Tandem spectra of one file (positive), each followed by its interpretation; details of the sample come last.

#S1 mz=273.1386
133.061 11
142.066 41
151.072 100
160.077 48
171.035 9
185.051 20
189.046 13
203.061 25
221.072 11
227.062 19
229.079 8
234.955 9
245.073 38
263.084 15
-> Reads as calcium adduct ion (CaC12H25O4+). Eluted at 3.4 min.

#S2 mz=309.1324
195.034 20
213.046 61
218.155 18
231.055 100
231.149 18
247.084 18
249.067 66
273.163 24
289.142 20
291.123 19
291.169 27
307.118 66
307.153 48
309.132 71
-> Best ion formula, uncertain: C14H22NaO6+. This ion alone may not settle the call. Much of the strong signal is not assigned to this ion. Eluted at 3.0 min.

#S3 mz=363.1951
153.058 2
167.073 4
205.064 2
219.079 3
220.086 3
233.095 15
234.098 2
247.109 4 C13H15N2O3+
289.155 2 C16H21N2O3+ (loss of C3H6O2)
301.098 2
345.185 40 C19H25N2O4+ (loss of H2O)
346.188 8
347.196 4
363.196 100 C19H27N2O5+ (precursor)
-> Best ion formula, uncertain: C19H27N2O5+. Eluted at 3.6 min.

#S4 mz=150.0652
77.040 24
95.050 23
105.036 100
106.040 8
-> Best ion formula, uncertain: C7H8N3O+. This scan alone may not settle the call. Much of the strong signal is not assigned to this ion. Eluted at 3.7 min.

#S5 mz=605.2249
181.051 7 C9H9O4+
249.114 5 C14H17O4+
267.158 6
281.139 6
291.121 26
292.124 5
293.140 4
307.151 7
321.135 8 C17H21O6+
323.149 6
337.106 7 C18H18NaO5+
365.139 8
445.189 8
605.225 100 C28H38NaO13+ (precursor)
-> [M+Na]+ of C28H38O13; a weak lead is Lyoniresinol 9'-glucoside, COc1cc(C2c3c(cc(OC)c(O)c3OC)CC(CO)C2COC2OC(CO)C(O)C(O)C2O)cc(OC)c1O or something close to it. This scan alone may not settle the call. Eluted at 3.1 min.
Chance of each structure for C28H38O13 [M+Na]+: Lyoniresinol 9'-glucoside, COc1cc(C2c3c(cc(OC)c(O)c3OC)CC(CO)C2COC2OC(CO)C(O)C(O)C2O)cc(OC)c1O, p=66%; something else, p=34%

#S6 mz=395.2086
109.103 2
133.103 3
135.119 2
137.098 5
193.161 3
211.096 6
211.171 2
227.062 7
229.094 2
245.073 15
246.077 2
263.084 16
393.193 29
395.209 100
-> Best ion formula, uncertain: C19H32NaO7+. This ion alone may not settle the call. Eluted at 3.5 min.

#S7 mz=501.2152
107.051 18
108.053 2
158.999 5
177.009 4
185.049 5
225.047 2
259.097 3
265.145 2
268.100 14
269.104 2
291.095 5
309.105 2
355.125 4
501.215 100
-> Reads as calcium adduct ion (CaC18H39NO12+). Eluted at 3.6 min.

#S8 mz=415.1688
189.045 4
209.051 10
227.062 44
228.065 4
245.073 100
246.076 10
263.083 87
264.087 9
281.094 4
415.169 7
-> Formula candidates: C22H27N2O4S+, score 0.49. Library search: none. Eluted at 3.5 min.

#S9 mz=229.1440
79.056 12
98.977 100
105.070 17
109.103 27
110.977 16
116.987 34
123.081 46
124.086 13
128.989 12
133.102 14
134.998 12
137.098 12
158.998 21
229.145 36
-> Fragments with one fitting formula: 137.098 C9H13O+, 109.103 C8H13+, 79.056 C6H7+. No formula scored well. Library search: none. Eluted at 3.6 min.

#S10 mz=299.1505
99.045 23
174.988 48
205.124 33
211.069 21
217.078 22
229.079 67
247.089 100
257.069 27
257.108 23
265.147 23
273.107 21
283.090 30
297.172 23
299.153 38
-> No formula scored well. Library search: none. Eluted at 3.8 min.

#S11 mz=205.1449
67.055 7 C5H7+
79.057 8
81.071 34 C6H9+
95.049 6 C6H7O+
95.086 31 C7H11+
97.066 100 C6H9O+
105.041 8
123.080 15 C8H11O+ (loss of C2H10O3)
138.966 6
141.091 13 C8H13O2+ (loss of C2H8O2)
156.975 9
174.986 10
184.968 10
203.060 7
-> Ion C10H21O4+, likely [M+H]+ of C10H20O4; structure open. Eluted at 3.1 min.

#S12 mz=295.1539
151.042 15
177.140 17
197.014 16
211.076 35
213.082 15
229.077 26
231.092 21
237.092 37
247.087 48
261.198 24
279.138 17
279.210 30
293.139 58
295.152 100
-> No formula scored well. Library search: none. Eluted at 3.2 min.

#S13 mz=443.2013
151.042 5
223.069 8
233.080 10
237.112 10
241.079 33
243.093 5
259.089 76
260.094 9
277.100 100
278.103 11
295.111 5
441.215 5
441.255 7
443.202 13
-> Formula candidates: C24H31N2O4S+, score 0.08. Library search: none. Eluted at 4.0 min.

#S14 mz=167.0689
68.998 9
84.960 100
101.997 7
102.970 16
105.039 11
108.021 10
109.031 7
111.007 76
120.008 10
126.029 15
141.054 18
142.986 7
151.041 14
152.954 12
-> Best ion formula, uncertain: C9H11O3+. This scan alone may not settle the call. Much of the strong signal is not assigned to this ion. Eluted at 1.9 min.

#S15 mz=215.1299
79.056 16 C6H7+
81.071 23 C6H9+
84.962 19
91.055 16 C7H7+
93.070 9 C7H9+
95.087 33 C7H11+
105.072 24 C8H9+
107.087 11 C8H11+
123.082 100 C8H11O+ (loss of C3H8O3)
124.085 9
133.103 12 C10H13+ (loss of CH6O4)
171.033 10
189.082 12
203.060 9
-> Ion C11H19O4+, likely [M+H]+ of C11H18O4; structure open. This scan alone may not settle the call. Eluted at 3.5 min.

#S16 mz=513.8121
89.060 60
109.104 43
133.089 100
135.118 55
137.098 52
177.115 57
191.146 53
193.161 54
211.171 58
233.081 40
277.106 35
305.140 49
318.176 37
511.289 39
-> Fragments with one fitting formula: 135.118 C10H15+, 89.060 C4H9O2+. No formula scored well. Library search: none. Eluted at 3.9 min.

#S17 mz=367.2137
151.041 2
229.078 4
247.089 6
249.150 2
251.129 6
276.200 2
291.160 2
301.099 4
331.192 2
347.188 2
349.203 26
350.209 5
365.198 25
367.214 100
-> Mass differences fit H2O to 349.203. Formula candidates: C20H31O6+, score 0.88. If right, neutral C20H30O6, [M+H]+. Under C20H31O6+: fragments: 349.203 C20H29O5+, 331.192 C20H27O4+, 291.160 C17H23O4+, 251.129 C14H19O4+, 249.150 C15H21O3+, 151.041 C8H7O3+. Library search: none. Eluted at 3.7 min.

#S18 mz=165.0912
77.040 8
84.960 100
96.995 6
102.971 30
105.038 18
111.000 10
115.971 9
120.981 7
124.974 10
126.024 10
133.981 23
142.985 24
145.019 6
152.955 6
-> Ion C10H13O2+, likely [M+H]+ of C10H12O2; structure open. Much of the strong signal is not assigned to this ion. Eluted at 1.5 min.

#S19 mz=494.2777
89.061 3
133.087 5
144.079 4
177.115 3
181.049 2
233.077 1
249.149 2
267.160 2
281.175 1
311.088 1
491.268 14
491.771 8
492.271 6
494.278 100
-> Fragments with one fitting formula: 89.061 C4H9O2+. No formula scored well. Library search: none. Eluted at 3.8 min.

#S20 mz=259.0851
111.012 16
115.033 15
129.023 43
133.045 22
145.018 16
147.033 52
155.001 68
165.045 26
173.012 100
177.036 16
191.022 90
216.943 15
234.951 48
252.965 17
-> Mass differences fit C5H8 to 191.022. Formula candidates: C9H15N4O3S+, score 0.12. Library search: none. Eluted at 0.5 min.

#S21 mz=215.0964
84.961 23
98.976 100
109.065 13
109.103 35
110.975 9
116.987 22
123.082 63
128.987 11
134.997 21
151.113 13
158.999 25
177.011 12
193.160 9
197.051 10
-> Likely metal adduct ion. Eluted at 3.6 min.

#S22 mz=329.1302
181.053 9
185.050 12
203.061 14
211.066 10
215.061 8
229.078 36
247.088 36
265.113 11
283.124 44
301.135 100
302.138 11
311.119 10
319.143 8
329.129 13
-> Likely metal adduct ion. This scan alone may not settle the call. Eluted at 3.3 min.

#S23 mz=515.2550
89.061 23 C4H9O2+
127.041 24 C6H7O3+
133.102 81 C10H13+
135.118 24 C10H15+
137.098 67 C9H13O+
145.051 17 C6H9O4+
149.133 14 C11H17+
177.114 17 C8H17O4+
191.145 94 C13H19O+
192.150 15
193.162 28
211.172 31 C13H23O2+
305.140 36 C17H21O5+
513.281 100
-> Ion C25H39O11+, likely [M+H]+ of C25H38O11; structure open. Eluted at 3.9 min.
Chance of each structure for C25H38O11 [M+H]+: CC1=CC(=O)CC(C)(C)C1C=CC(C)OC1OC(CO)C(O)C(OC(=O)CC(C)(O)CC(=O)O)C1O (in silico), p=10%; CC1=CC(=O)CC(C)(C)C1C=CC(C)OC1OC(COC(=O)CC(C)(O)CC(=O)O)C(O)C(O)C1O (in silico), p=4%; something else, p=86%

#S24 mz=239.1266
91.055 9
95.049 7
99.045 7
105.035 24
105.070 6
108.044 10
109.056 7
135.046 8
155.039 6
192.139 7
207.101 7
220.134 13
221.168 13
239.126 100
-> Mass differences fit CH4O to 207.101. No formula scored well. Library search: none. Eluted at 2.9 min.

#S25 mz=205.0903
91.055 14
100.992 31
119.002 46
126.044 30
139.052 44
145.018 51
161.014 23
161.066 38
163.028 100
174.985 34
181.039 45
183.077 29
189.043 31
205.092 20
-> No formula scored well. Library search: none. Eluted at 2.8 min.

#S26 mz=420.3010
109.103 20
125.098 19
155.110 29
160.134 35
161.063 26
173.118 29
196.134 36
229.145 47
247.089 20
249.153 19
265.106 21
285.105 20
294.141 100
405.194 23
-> Fragments with one fitting formula: 125.098 C8H13O+, 109.103 C8H13+. No formula scored well. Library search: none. Eluted at 3.9 min.

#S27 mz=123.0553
77.039 8
79.055 15
80.050 100 C5H6N+ (loss of HNCO)
81.058 41
82.063 15
83.036 80
94.065 70
96.043 11 C5H6NO+ (loss of HCN)
96.081 44
105.044 15 C6H5N2+ (loss of H2O)
106.064 13
108.046 14
109.052 26
111.032 38
-> Ion C6H7N2O+, likely [M+H]+ of C6H6N2O; structure open. Eluted at 0.4 min.
Chance of each structure for C6H6N2O [M+H]+: Nicotinamide, NC(=O)c1cccnc1, p=21%; something else, p=79%

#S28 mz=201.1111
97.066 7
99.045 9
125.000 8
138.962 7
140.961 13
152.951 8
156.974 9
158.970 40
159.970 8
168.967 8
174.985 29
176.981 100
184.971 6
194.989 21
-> Best ion formula, uncertain: C10H17O4+. This spectrum alone may not be enough to confirm it. Much of the strong signal is not assigned to this ion. Eluted at 1.7 min.

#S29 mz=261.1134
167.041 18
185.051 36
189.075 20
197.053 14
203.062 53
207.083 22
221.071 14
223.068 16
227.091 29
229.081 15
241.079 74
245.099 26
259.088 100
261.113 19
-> Mass differences fit 3 H2O to 207.083. No formula scored well. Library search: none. Eluted at 4.0 min.

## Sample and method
Source: Homo sapiens
Mass spectrometer: impact
Study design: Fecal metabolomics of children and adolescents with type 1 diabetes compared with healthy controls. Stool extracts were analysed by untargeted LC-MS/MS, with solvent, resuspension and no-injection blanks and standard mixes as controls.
Sample metadata: extract: methanol-water (1:1); material: feces; clinical group: healthy; method: C18 reverse phase, positive ESI, Bruker Maxis Impact
Project: SEED Grants - - Fecal
